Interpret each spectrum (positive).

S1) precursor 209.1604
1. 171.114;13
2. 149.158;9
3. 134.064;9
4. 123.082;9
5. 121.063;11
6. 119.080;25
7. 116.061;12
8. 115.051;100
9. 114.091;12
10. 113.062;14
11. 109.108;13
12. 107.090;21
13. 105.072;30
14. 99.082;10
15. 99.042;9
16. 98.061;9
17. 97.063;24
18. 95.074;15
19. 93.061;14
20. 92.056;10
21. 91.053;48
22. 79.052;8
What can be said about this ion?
Not annotated. Retention time: 15.7 min.

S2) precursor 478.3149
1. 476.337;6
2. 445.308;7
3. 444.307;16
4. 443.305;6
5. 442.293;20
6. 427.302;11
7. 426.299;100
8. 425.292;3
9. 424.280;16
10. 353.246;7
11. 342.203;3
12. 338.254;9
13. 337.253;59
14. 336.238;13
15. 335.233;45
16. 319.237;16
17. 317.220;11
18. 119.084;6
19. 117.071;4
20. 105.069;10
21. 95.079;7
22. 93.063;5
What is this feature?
Ion formula probably C27H44NO6+. Likely class: Steroids and steroid derivatives. Confidence 0.86. Retention time: 15.8 min.
Peak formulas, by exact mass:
- 105.069 C8H9+
- 117.071 C9H9+
- 119.084 C9H11+
- 335.233 C24H31O+ (loss of C3H13NO5)
- 337.253 C24H33O+ (loss of C3H11NO5)
- 353.246 C24H33O2+ (loss of C3H11NO4)
- 424.280 C27H38NO3+ (loss of 3 H2O)
- 442.293 C27H40NO4+ (loss of 2 H2O)

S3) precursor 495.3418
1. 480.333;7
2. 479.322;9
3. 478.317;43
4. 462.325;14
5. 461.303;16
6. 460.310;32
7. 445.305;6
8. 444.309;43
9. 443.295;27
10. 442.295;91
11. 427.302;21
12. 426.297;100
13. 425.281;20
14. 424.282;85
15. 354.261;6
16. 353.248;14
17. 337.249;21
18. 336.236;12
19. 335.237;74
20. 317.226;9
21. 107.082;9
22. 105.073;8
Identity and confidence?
Ion formula probably C27H47N2O6+. Likely class: Steroids and steroid derivatives. Confidence 0.62. Retention time: 15.8 min.
Peak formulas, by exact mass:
- 107.082 C3H11N2O2+
- 317.226 C24H29+ (loss of C3H18N2O6)
- 336.236 C16H34NO6+ (loss of C11H13N)
- 353.248 C24H33O2+ (loss of C3H14N2O4)
- 354.261 C20H36NO4+ (loss of C7H11NO2)
- 424.282 C27H38NO3+ (loss of H9NO3)
- 425.281 C26H37N2O3+ (loss of CH10O3)
- 442.295 C27H40NO4+ (loss of 2 H2O + NH3)
- 445.305 C26H41N2O4+ (loss of CH6O2)
- 461.303 C26H41N2O5+ (loss of CH6O)
- 478.317 C27H44NO6+ (loss of NH3)

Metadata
Sample origin: Bacteria (unidentified marine isolate)
MS platform: micrOTOF-Q II
Preparation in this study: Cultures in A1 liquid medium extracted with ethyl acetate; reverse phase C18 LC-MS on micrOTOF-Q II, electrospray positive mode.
Sample metadata: insecticidal activity class: C; extract: ethyl acetate; medium: A1 liquid medium; method: C18 reverse phase, ESI positive, micrOTOF-Q II; material: bacterial culture extract
Study: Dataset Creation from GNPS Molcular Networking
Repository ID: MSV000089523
